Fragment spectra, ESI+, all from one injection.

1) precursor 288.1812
95.0857	16	C7H11+
97.0650	26	C6H9O+
101.0601	13	C5H9O2+
103.0392	13	C4H7O3+
107.0857	11	C8H11+
109.0651	10	C7H9O+
111.0806	14	C7H11O+
113.0601	100	C6H9O2+
123.0807	31
125.0602	15	C7H9O2+
131.0708	13	C6H11O3+
169.1226	20	C10H17O2+
195.1023	19	C11H15O3+
235.1335	14	C14H19O3+
-> Likely formula C14H22O5 ([M+NH4]+, ion C14H26NO5+). RT = 2.8 min

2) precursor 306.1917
93.0702	17	C7H9+
95.0858	27	C7H11+
97.0652	62	C6H9O+
99.0444	35	C5H7O2+
101.0598	32	C5H9O2+
109.0652	20	C7H9O+
111.0808	50	C7H11O+
113.0599	28	C6H9O2+
115.0758	22	C6H11O2+
123.0807	63
131.0707	17	C6H11O3+
165.0915	19	C10H13O2+
169.0863	100
183.1018	34
-> The ion is C14H28NO6+. Another ion of the same compound would help confirm this. RT = 2.8 min

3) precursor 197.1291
69.0703	25	C5H9+
84.0446	100	C4H6NO+
86.0967	77	C5H12N+
95.0858	15	C7H11+
96.0446	13	C5H6NO+
109.1016	17	C8H13+
113.0712	15	C5H9N2O+
123.0811	23
129.0665	35	C5H9N2O2+
137.0969	23	C9H13O+
139.0757	15	C8H11O2+
152.1074	12	C9H14NO+
165.1029	12	C9H13N2O+
197.1291	41	C10H17N2O2+ precursor
-> The ion is C10H17N2O2+. A better scan would help confirm this. RT = 2.7 min.
Candidates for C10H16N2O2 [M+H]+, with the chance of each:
- Fasoracetam, O=C1CCC(C(=O)N2CCCCC2)N1, p=0.11
- none of these, p=0.89

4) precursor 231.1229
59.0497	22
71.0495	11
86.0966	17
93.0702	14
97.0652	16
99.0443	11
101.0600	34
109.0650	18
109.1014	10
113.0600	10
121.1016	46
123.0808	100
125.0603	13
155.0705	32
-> Small ions: 155.0705 C8H11O3+, 125.0603 C7H9O2+, 121.1016 C9H13+, 113.0600 C6H9O2+, 109.1014 C8H13+, 109.0650 C7H9O+, 101.0600 C5H9O2+, 99.0443 C5H7O2+, 97.0652 C6H9O+, 93.0702 C7H9+, 86.0966 C5H12N+, 71.0495 C4H7O+, 59.0497 C3H7O+. Commonly read as 86.0966 (leucine or isoleucine immonium), though other structures fit. RT = 2.7 min

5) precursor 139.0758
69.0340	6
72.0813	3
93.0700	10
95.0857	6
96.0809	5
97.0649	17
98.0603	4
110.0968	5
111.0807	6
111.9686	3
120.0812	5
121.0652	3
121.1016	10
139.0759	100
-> Neutral losses: CO to 111.0807, C2H2O to 97.0649, CO2 to 95.0857, CH2O2 to 93.0700. Small ions: 121.0652 C8H9O+, 111.0807 C7H11O+, 98.0603 C5H8NO+, 97.0649 C6H9O+, 95.0857 C7H11+, 93.0700 C7H9+, 69.0340 C4H5O+. RT = 2.6 min

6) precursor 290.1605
59.0498	32	C3H7O+
95.0857	23	C7H11+
97.0651	81	C6H9O+
99.0441	28	C5H7O2+
101.0599	44	C5H9O2+
109.0650	52	C7H9O+
111.0809	38	C7H11O+
115.0756	41	C6H11O2+
123.0807	43
127.0757	30	C7H11O2+
131.0710	80	C6H11O3+
169.0864	100	C9H13O3+
170.0900	47
211.1334	29	C12H19O3+
-> Likely formula C13H20O6 ([M+NH4]+, ion C13H24NO6+). RT = 2.3 min

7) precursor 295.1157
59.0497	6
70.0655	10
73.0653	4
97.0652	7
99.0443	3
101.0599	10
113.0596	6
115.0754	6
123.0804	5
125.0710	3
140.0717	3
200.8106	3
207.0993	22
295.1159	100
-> Ranked ion formulas (unconfirmed): C11H15N6O4+ (score 0.52, explains 78%). If right, neutral C11H14N6O4, [M+H]+. Assuming C11H15N6O4+: main product ions: 207.0993 C8H11N6O+, 140.0717 C7H10NO2+, 125.0710 C6H9N2O+, 115.0754 C6H11O2+, 113.0596 C6H9O2+, 101.0599 C5H9O2+, 99.0443 C5H7O2+, 97.0652 C6H9O+, 73.0653 C4H9O+, 70.0655 C4H8N+, 59.0497 C3H7O+. RT = 2.5 min

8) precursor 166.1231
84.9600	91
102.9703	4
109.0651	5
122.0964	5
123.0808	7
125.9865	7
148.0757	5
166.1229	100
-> Ion formula probably C10H16NO+. This spectrum alone may not be enough to confirm it. RT = 2.4 min

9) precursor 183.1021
72.9376	10
95.0857	32	C7H11+
101.9504	13
107.0859	13	C8H11+
113.0601	35	C6H9O2+
113.9640	78
119.0861	13	C9H11+
121.1015	10	C9H13+
123.0808	100
123.1172	23
125.0604	11	C7H9O2+
137.0968	22	C9H13O+
141.9591	23
165.0912	18	C10H13O2+
-> Likely formula C10H14O3 ([M+H]+, ion C10H15O3+). RT = 2.9 min

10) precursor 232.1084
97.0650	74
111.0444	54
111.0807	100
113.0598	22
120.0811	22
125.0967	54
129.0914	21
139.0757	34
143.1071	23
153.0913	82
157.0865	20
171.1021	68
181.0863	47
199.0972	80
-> The ion is C12H14N3O2+. A better scan would help confirm this. RT = 2.5 min

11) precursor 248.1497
85.0651	29	C5H9O+
97.0650	37	C6H9O+
99.0443	44	C5H7O2+
101.0599	35	C5H9O2+
111.0807	24	C7H11O+
113.0600	49	C6H9O2+
123.0809	38
123.0920	100
137.0964	18	C9H13O+
167.1073	29	C10H15O2+
171.0652	28	C8H11O4+
177.0909	27	C11H13O2+
185.1179	19	C10H17O3+
195.1015	28	C11H15O3+
-> Likely formula C11H18O5 ([M+NH4]+, ion C11H22NO5+). A better scan would help confirm this. RT = 2.5 min

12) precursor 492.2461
60.0450	11	C2H6NO+
70.0656	7	C4H8N+
86.0967	6	C5H12N+
136.0763	100	C8H10NO+
177.1030	5	C10H13N2O+
181.0976	8	C9H13N2O2+
197.1292	7	C10H17N2O2+
205.0977	6	C11H13N2O2+
223.1082	19	C11H15N2O3+
225.1236	9	C11H17N2O3+
-> Likely formula C23H33N5O7 ([M+H]+, ion C23H34N5O7+). Likely class: Polypeptides. RT = 2.5 min.
Candidates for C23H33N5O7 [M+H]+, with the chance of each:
- CC(C)CC(NC(=O)C1CCC(=O)N1)C(=O)NC(CO)C(=O)NC(Cc1ccc(O)cc1)C(N)=O (in silico), p=0.14
- none of these, p=0.86

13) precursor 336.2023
59.0497	16	C3H7O+
85.0286	11	C4H5O2+
95.0857	20	C7H11+
97.0650	96	C6H9O+
99.0443	38	C5H7O2+
101.0600	92	C5H9O2+
109.0652	30	C7H9O+
111.0443	18	C6H7O2+
115.0757	100	C6H11O2+
123.0808	84
125.0601	28	C7H9O2+
145.0500	15	C6H9O4+
169.0862	25	C9H13O3+
203.0918	12	C9H15O5+
-> Likely formula C15H26O7 ([M+NH4]+, ion C15H30NO7+). RT = 2.9 min

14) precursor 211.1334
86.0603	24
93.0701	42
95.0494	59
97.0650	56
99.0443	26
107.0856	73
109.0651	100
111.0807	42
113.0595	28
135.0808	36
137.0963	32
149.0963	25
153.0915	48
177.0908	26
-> Small ions: 149.0963 C10H13O+, 137.0963 C9H13O+, 135.0808 C9H11O+, 111.0807 C7H11O+, 109.0651 C7H9O+, 107.0856 C8H11+, 99.0443 C5H7O2+, 97.0650 C6H9O+, 95.0494 C6H7O+, 93.0701 C7H9+. RT = 2.7 min

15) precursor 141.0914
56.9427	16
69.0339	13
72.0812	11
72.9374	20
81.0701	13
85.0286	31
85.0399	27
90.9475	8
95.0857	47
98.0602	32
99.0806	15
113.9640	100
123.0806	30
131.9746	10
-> Likely formula C8H12O2 ([M+H]+, ion C8H13O2+). RT = 2.6 min

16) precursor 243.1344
72.0812	28	C4H10N+
84.0447	47	C4H6NO+
85.0479	22
86.0967	100	C5H12N+
87.0999	43
88.1123	9	C5H14N+
101.0600	30	C5H9O2+
109.0651	43	C7H9O+
123.0807	17
132.1024	32	C6H14NO2+
133.1059	33
145.1339	38	C7H17N2O+
169.0864	44	C9H13O3+
198.1326	29
-> Likely formula C11H18N2O4 ([M+H]+, ion C11H19N2O4+). RT = 2.3 min

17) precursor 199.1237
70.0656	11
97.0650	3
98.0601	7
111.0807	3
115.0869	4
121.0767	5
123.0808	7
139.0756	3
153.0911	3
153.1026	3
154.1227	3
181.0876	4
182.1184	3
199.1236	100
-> Ion formula probably C13H15N2+. Another ion of the same compound would help confirm this. RT = 2.3 min

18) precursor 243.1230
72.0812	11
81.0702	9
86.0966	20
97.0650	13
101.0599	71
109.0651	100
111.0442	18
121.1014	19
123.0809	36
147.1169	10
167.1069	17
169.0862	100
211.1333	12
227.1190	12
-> Neutral losses: C6H10O4 to 97.0650. Small ions: 121.1014 C9H13+, 111.0442 C6H7O2+, 109.0651 C7H9O+, 101.0599 C5H9O2+, 97.0650 C6H9O+, 86.0966 C5H12N+, 81.0702 C6H9+, 72.0812 C4H10N+. Commonly read as 86.0966 (leucine or isoleucine immonium), though other structures fit. RT = 2.4 min

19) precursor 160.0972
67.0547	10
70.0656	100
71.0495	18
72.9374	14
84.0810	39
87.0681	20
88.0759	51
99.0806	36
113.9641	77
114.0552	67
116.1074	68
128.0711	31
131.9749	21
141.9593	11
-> Neutral losses: CH4O to 128.0711, CO2 to 116.1074, C2H6O to 114.0552. Small ions: 128.0711 C6H10NO2+, 116.1074 C6H14NO+, 114.0552 C5H8NO2+, 99.0806 C6H11O+, 88.0759 C4H10NO+, 84.0810 C5H10N+, 71.0495 C4H7O+, 70.0656 C4H8N+, 67.0547 C5H7+. Commonly read as 84.0810 (lysine or pipecolate immonium), 70.0656 (proline immonium), though other structures fit. RT = 2.4 min

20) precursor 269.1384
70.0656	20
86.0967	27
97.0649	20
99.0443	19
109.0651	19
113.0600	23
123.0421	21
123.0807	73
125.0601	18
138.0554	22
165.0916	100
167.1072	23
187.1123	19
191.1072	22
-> Small ions: 125.0601 C7H9O2+, 113.0600 C6H9O2+, 109.0651 C7H9O+, 99.0443 C5H7O2+, 97.0649 C6H9O+, 86.0967 C5H12N+, 70.0656 C4H8N+. Commonly read as 86.0967 (leucine or isoleucine immonium), 70.0656 (proline immonium), though other structures fit. RT = 2.8 min

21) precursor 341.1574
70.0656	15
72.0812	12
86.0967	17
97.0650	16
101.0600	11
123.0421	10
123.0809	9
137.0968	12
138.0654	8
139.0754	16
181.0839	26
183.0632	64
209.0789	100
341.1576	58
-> Small ions: 137.0968 C9H13O+, 101.0600 C5H9O2+, 97.0650 C6H9O+, 86.0967 C5H12N+, 72.0812 C4H10N+, 70.0656 C4H8N+. Commonly read as 86.0967 (leucine or isoleucine immonium), 70.0656 (proline immonium), though other structures fit. RT = 2.9 min

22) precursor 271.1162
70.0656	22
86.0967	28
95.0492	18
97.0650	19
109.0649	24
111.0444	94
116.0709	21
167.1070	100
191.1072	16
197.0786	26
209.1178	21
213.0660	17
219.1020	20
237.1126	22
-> Small ions: 116.0709 C5H10NO2+, 111.0444 C6H7O2+, 109.0649 C7H9O+, 97.0650 C6H9O+, 95.0492 C6H7O+, 86.0967 C5H12N+, 70.0656 C4H8N+. Commonly read as 86.0967 (leucine or isoleucine immonium), 70.0656 (proline immonium), though other structures fit. RT = 2.5 min

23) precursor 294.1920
59.0497	48	C3H7O+
70.0656	40
73.0652	100	C4H9O+
85.0287	23	C4H5O2+
97.0650	60	C6H9O+
99.0443	29	C5H7O2+
101.0602	67	C5H9O2+
109.0651	33	C7H9O+
113.0602	40	C6H9O2+
115.0756	53	C6H11O2+
123.0809	37
131.0705	32	C6H11O3+
132.0740	32
207.0999	61
-> Ion formula probably C13H28NO6+. RT = 2.5 min

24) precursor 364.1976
70.0655	38
85.0286	35	C4H5O2+
97.0652	86	C6H9O+
99.0443	28	C5H7O2+
101.0600	77	C5H9O2+
103.0391	34	C4H7O3+
109.0650	44	C7H9O+
111.0446	43	C6H7O2+
115.0756	58	C6H11O2+
120.0811	100
123.0807	41
125.0601	29	C7H9O2+
145.0501	39	C6H9O4+
169.0864	55	C9H13O3+
-> Ion formula probably C16H30NO8+. A better scan would help confirm this. RT = 2.7 min

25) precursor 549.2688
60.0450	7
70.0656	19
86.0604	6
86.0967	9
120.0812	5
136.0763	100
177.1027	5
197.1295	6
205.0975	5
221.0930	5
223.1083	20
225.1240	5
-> Small ions: 136.0763 C8H10NO+, 120.0812 C8H10N+, 86.0967 C5H12N+, 86.0604 C4H8NO+, 70.0656 C4H8N+, 60.0450 C2H6NO+. Commonly read as 136.0763 (tyrosine immonium), 70.0656 (proline immonium), though other structures fit. RT = 2.5 min

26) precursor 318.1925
70.0655	100
97.0650	44	C6H9O+
101.0599	32	C5H9O2+
109.0650	18	C7H9O+
115.0755	37	C6H11O2+
123.0807	26
124.0871	18
125.0600	17	C7H9O2+
139.0757	17	C8H11O2+
141.0914	18	C8H13O2+
153.0903	32
169.0859	22	C9H13O3+
225.1127	31	C12H17O4+
265.1433	20	C15H21O4+
-> The ion is C15H28NO6+. A better scan would help confirm this. RT = 2.9 min

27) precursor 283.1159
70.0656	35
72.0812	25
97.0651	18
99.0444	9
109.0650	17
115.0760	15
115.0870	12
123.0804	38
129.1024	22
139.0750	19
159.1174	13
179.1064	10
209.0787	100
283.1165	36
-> Small ions: 159.1174 C12H15+, 129.1024 C6H13N2O+, 115.0870 C5H11N2O+, 115.0760 C6H11O2+, 109.0650 C7H9O+, 99.0444 C5H7O2+, 97.0651 C6H9O+, 72.0812 C4H10N+, 70.0656 C4H8N+. Commonly read as 70.0656 (proline immonium), though other structures fit. RT = 2.5 min

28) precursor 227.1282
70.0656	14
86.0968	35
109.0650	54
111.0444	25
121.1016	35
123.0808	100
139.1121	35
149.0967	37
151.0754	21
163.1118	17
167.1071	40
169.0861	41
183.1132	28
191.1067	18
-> Neutral losses: 2 H2O to 191.1067, C2H4O2 to 167.1071, CH2O2 + H2O to 163.1118. Small ions: 149.0967 C10H13O+, 139.1121 C9H15O+, 121.1016 C9H13+, 111.0444 C6H7O2+, 109.0650 C7H9O+, 86.0968 C5H12N+, 70.0656 C4H8N+. Commonly read as 86.0968 (leucine or isoleucine immonium), though other structures fit. RT = 2.6 min

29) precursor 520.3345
70.0656	16
84.0447	6
86.0967	9
87.0443	8	C4H7O2+
89.0599	100	C4H9O2+
90.0633	6
101.0712	11
120.0812	8
133.0864	50	C6H13O3+
134.0898	6
177.1006	11
-> Ion formula probably C22H50NO12+. RT = 2.7 min

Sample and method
Organism or sample type: Homo sapiens
Mass spectrometer: Q Exactive
Preparation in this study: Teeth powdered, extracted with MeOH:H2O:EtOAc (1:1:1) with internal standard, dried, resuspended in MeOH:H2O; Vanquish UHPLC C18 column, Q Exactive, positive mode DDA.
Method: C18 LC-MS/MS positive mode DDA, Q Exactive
Material: tooth crown (enamel and dentin)
Treatment: peroxymonosulfate bleaching
Project: phase 3 300 human teeth samples
Keywords: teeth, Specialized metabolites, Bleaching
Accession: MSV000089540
